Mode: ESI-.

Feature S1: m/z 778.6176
112.985:100[C2F3O2-] 93.369:3 83.974:3
Identity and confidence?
Probably Cer 42:1;O3, C42H83NO4, as [M+CF3COO]-. Another ion of the same compound would help confirm this. Confidence 0.77. RT = 18.6 min CE 30.

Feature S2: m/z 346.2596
226.766:14 176.316:12 152.241:13 80.628:12 62.249:11 61.552:11 59.014:100[C2H3O2-]
Identity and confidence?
The ion is C18H36NO5-. A better scan would help confirm this. Confidence 0.95. RT = 18.6 min CE 30.

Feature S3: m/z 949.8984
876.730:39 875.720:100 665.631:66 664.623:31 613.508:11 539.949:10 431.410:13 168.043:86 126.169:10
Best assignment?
Tentative composition C60H118NO6-. What was isolated is the M+1 isotope of that ion. Confidence 0.70. The spectrum may be mixed. RT = 18.6 min CE 30.

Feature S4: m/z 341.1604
259.119:72[C12H19O6-] 148.937:49 113.061:59[C6H9O2-] 112.986:100 94.043:61[C6H6O-•] 59.014:79[C2H3O2-]
Best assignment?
Tentative composition C17H25O7-. A better scan would help confirm this. Confidence 0.83. The spectrum may be mixed. RT = 18.6 min CE 30.

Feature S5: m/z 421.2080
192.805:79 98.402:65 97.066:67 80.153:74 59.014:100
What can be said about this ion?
Tentative composition C19H33O10-. Another ion of the same compound would help confirm this. Some main peaks are unassigned, so the spectrum may be mixed. RT = 18.6 min CE 30.

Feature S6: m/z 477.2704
429.093:25 160.967:26 147.058:25 95.049:28[C6H7O-] 59.014:100[C2H3O2-]
What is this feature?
Tentative composition C23H41O10-. Another ion of the same compound would help confirm this. Confidence 0.72. The spectrum may be mixed. RT = 18.6 min CE 30.

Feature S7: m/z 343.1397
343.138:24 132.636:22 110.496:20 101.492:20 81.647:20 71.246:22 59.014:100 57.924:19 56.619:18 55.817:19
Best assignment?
Tentative composition C16H23O8-. A better scan would help confirm this. Some main peaks are unassigned, so the spectrum may be mixed. The spectrum may be mixed. RT = 18.6 min CE 30.

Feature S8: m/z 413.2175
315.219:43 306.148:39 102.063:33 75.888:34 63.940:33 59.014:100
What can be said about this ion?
Tentative composition C21H33O8-. A better scan would help confirm this. The spectrum may be mixed. RT = 18.6 min CE 30.

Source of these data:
Instrument: Thermo Orbitrap ID-X Tribrid
Study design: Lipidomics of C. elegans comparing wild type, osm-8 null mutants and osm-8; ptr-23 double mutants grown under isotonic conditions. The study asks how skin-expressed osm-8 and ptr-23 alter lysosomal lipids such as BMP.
Run type: pooled QC
Method: negative mode lipidomics, C18
This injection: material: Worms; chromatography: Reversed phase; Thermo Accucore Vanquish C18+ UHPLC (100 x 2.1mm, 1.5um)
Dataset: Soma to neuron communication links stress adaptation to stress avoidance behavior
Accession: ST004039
